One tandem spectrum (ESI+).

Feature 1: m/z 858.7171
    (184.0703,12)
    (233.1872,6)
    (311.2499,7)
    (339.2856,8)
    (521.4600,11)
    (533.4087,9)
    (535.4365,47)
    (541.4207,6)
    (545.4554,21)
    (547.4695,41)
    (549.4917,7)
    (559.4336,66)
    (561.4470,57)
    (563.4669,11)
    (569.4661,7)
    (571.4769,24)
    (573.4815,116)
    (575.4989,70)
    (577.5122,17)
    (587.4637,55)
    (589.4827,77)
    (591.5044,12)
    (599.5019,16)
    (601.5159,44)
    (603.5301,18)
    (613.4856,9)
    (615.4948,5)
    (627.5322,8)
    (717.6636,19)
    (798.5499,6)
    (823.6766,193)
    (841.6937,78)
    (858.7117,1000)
Ion formula probably C51H97NNaO7+. This ion alone may not settle the call. Estimated probability 0.85. It comes off at 8.9 min.
Peak assignments: 858.7117 C51H97NNaO7+ (precursor) | 841.6937 C51H94NaO7+ (loss of NH3) | 627.5322 C39H72NaO4+ | 603.5301 C37H72NaO4+ | 599.5019 C37H68NaO4+ | 587.4637 C35H64NaO5+ | 575.4989 C35H68NaO4+ | 573.4815 C35H66NaO4+ | 561.4470 C33H62NaO5+ | 559.4336 C33H60NaO5+

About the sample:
Source: Homo sapiens
Treatment: BSA-oleate
Medium: delipidated serum DMEM
Genotype: vector control
Dose: 200 µM oleate for 24 h
Material: HuH-7_Lok liver cell line cells
Strain: HuH-7_Lok
Dataset: Metabolomics Workbench ST000679 - GNPS - Functional genomics study on Non Alcoholic fatty liver disease (NAFLD) - part II
Accession: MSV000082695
